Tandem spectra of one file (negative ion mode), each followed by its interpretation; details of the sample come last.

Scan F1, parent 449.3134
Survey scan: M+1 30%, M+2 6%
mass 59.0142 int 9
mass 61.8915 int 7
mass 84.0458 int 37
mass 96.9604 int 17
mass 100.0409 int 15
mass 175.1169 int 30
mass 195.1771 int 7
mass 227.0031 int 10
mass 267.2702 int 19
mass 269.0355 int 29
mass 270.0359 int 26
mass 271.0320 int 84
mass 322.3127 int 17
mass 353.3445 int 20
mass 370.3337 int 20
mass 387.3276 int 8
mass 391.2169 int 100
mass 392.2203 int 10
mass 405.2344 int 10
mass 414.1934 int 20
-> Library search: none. No formula scored well. Retention 7.4 min. Collision energy 30.

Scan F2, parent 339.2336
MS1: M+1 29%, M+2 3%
mass 163.1133 int 56 ann C11H15O- (piece *c1cc(C)cc(C(C)(C)C)c1O)
mass 164.1167 int 1
mass 339.2350 int 100 ann C23H31O2- (precursor)
-> [M-H]- of C23H32O2, probably 2,2`-Methylenebis(6-tert-butyl-p-cresol), Cc1cc(Cc2cc(C)cc(C(C)(C)C)c2O)c(O)c(C(C)(C)C)c1. Class: Benzene and substituted derivatives. Confidence 0.88. Retention 7.4 min. Collision energy 30.
Candidates for C23H32O2 [M-H]-, with the chance of each: 2,2`-Methylenebis(6-tert-butyl-p-cresol), Cc1cc(Cc2cc(C)cc(C(C)(C)C)c2O)c(O)c(C(C)(C)C)c1, p=0.88 | something else, p=0.12

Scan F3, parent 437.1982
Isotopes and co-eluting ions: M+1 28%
mass 54.0636 int 2
mass 192.0309 int 2
mass 234.1221 int 2
mass 260.0388 int 2
mass 260.0700 int 12 ann C14H12O5-•
mass 275.0936 int 6 ann C15H15O5-
mass 281.1234 int 2
mass 288.1019 int 3 ann C16H16O5-•
mass 353.1434 int 3
mass 354.1499 int 7 ann C21H22O5-•
mass 391.2357 int 3
mass 405.1722 int 5 ann C25H25O5- (loss of CH4O)
mass 409.2000 int 3
mass 422.1725 int 10
mass 437.1980 int 100 ann C26H29O6- (precursor)
-> Tentative composition C26H29O6-. Confidence 0.73. Retention 7.4 min. Collision energy 30.
Candidates for C26H30O6 [M-H]-, with the chance of each: COc1c(CC=C(C)C)cc(C2CC(=O)c3c(O)cc(O)cc3O2)c(CC=C(C)C)c1O, p=0.14 | Kenganthranol C, COC1c2c(CC=C(C)C)c(C)cc(O)c2C(=O)c2c(O)cc3c(c21)CC(C(C)(C)O)O3, p=0.06 | C=CC(C)(C)c1cc(C2COc3c(cc4c(c3O)OC(C)(C)C=C4)C2)c(O)c(O)c1OC, p=0.04 | something else, p=0.76

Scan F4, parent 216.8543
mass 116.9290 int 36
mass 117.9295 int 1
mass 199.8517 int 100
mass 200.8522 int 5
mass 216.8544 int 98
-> Reads as inorganic or metal-containing ion. Confidence 0.80. Retention 7.4 min. Collision energy 30.

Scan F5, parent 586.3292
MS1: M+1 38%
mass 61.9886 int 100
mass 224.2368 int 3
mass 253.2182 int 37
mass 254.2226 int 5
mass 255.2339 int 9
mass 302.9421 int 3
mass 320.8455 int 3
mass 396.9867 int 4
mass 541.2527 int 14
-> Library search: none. Ranked ion formulas (unconfirmed): C35H44N3O5- 0.27. Retention 7.4 min. Collision energy 30.

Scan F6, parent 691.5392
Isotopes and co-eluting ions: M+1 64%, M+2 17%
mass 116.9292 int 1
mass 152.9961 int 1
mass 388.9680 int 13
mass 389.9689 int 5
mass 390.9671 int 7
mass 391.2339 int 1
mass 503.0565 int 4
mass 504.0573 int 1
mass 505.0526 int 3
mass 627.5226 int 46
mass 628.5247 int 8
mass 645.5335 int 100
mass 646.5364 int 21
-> Reads as inorganic or metal-containing ion. Confidence 0.80. Retention 7.4 min. Collision energy 30.

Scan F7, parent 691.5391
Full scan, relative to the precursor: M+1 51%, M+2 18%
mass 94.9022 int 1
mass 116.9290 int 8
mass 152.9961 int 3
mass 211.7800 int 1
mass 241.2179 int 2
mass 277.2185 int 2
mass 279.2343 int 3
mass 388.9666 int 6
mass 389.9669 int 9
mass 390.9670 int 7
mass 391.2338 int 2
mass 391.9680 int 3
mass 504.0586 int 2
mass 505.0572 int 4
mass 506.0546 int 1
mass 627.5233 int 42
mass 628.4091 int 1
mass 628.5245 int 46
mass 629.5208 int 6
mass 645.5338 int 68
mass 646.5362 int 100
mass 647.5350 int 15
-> Reads as inorganic or metal-containing ion. This scan alone may not settle the call. Confidence 0.78. Retention 7.4 min. Collision energy 30.

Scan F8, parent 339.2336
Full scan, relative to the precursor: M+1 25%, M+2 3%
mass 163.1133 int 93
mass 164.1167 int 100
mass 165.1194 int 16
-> [M-H]- of C23H32O2, probably 2,2`-Methylenebis(6-tert-butyl-p-cresol), Cc1cc(Cc2cc(C)cc(C(C)(C)C)c2O)c(O)c(C(C)(C)C)c1. Some main peaks are unassigned, so the spectrum may be mixed. Retention 7.4 min. Collision energy 30.

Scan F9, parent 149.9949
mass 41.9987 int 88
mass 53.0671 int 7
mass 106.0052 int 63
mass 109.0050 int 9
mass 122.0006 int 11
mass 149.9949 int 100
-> Likely formula C5HN3O3 ([M-H]-, ion C5N3O3-). Retention 7.4 min. Collision energy 30.

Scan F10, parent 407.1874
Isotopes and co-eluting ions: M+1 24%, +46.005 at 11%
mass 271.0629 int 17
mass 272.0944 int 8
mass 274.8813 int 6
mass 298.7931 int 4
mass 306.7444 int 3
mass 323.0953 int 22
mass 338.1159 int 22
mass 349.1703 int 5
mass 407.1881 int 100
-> Tentative composition C25H27O5-. This scan alone may not settle the call. Retention 7.4 min. Collision energy 30.

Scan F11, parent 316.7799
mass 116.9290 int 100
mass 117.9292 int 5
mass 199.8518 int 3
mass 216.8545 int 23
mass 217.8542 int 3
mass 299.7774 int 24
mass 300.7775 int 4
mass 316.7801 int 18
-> Reads as inorganic or metal-containing ion. Confidence 0.80. Retention 7.5 min. Collision energy 30.

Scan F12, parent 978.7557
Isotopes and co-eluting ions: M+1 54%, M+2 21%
mass 116.9291 int 7
mass 117.9290 int 1
mass 152.9962 int 2
mass 253.2198 int 1
mass 255.2337 int 43 ann C16H31O2-
mass 256.2368 int 4
mass 277.2182 int 1
mass 279.2338 int 100 ann C18H31O2-
mass 280.2371 int 9
mass 281.1910 int 1
mass 281.2492 int 50 ann C18H33O2-
mass 282.2527 int 3
mass 391.2316 int 3
mass 404.2574 int 3
mass 455.3532 int 7
mass 458.2641 int 1
mass 460.2824 int 1
mass 698.5200 int 2
mass 714.5106 int 1
mass 716.5290 int 2
mass 717.5348 int 1
mass 933.6743 int 2
mass 978.7532 int 9 ann C57H105NO9P- (precursor)
-> Likely formula C57H106NO9P ([M-H]-, ion C57H105NO9P-). Class: Glycerophospholipids. Confidence 0.99. Retention 7.5 min. Collision energy 30.
Candidates for C57H106NO9P [M-H]-, with the chance of each: CCCCCC=CCC=CCCCCCCCC(=O)OC(COC(=O)CCCCCCCCCCCCCCC)COP(=O)(O)OCCNC(=O)CCCCCCCCCC=CCCCCCC, p=0.19 | something else, p=0.81

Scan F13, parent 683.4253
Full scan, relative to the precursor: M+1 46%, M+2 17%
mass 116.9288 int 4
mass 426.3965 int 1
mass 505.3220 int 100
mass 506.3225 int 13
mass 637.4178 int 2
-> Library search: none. Ranked ion formulas (unconfirmed): C34H59N4O10- 0.16. Retention 7.5 min. Collision energy 30.

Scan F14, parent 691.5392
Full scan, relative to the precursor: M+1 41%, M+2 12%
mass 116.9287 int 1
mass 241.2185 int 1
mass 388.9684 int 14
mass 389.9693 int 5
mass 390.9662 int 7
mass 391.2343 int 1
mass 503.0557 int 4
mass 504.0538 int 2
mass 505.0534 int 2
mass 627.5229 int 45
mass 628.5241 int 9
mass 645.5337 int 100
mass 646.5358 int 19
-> Reads as inorganic or metal-containing ion. Confidence 0.80. Retention 7.5 min. Collision energy 30.

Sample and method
Organism or sample type: Chryseobacterium timonianum
Acquired on: Thermo Orbitrap Exploris 120
Treatment: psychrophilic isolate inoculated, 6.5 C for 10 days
Method: negative ion mode
Group: psychrophile
Material: sterilized milk culture
Strain: isolate C5
Sample: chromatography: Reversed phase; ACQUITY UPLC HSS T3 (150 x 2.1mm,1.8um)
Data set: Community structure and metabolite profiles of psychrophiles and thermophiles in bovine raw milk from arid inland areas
